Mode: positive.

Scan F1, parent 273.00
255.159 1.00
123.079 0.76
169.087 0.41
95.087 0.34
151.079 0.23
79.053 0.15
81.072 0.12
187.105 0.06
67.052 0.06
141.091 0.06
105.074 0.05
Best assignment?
Reads as inorganic or metal-containing ion. A better scan would help confirm this. Estimated probability 0.78. RT 9.4 min.

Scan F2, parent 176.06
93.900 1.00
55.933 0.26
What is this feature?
Reads as inorganic or metal-containing ion. A better scan would help confirm this. Estimated probability 0.78. RT 9.4 min.

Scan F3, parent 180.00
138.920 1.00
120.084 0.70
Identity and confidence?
Reads as inorganic or metal-containing ion. A better scan would help confirm this. Estimated probability 0.78. RT 9.4 min.

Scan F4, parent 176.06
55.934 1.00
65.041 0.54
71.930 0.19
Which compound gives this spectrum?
Reads as inorganic or metal-containing ion. A better scan would help confirm this. Estimated probability 0.78. RT 9.5 min.

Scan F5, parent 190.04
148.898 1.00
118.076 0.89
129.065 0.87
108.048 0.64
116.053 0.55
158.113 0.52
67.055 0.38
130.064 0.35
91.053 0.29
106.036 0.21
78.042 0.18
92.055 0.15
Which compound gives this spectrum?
Reads as inorganic or metal-containing ion. A better scan would help confirm this. Estimated probability 0.78. RT 9.5 min.

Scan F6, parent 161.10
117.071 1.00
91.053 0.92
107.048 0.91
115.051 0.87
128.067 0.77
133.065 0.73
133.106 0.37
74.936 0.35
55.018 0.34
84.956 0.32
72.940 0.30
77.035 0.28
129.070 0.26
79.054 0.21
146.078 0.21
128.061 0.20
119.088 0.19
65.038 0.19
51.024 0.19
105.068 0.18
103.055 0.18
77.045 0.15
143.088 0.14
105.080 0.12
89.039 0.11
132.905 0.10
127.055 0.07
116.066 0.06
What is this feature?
Reads as inorganic or metal-containing ion. A better scan would help confirm this. Estimated probability 0.78. RT 9.5 min.

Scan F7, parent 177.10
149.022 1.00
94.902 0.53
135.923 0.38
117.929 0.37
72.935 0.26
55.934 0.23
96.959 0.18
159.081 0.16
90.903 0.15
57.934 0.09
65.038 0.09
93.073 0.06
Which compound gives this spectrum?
Reads as inorganic or metal-containing ion. A better scan would help confirm this. Estimated probability 0.78. RT 9.5 min.

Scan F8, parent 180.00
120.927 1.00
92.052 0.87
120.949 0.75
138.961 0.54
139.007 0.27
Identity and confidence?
Reads as inorganic or metal-containing ion. A better scan would help confirm this. Estimated probability 0.78. RT 9.5 min.

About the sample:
Organism or sample type: Mus musculus
Instrument: ABI Sciex 5600 TripleTOF
Study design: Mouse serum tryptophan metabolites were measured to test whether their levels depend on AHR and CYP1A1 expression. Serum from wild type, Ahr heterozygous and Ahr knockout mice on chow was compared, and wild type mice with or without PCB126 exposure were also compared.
Genotype: Ahr heterozygous (Ahr+/-)
Material: serum
Treatment: none (chow diet)
This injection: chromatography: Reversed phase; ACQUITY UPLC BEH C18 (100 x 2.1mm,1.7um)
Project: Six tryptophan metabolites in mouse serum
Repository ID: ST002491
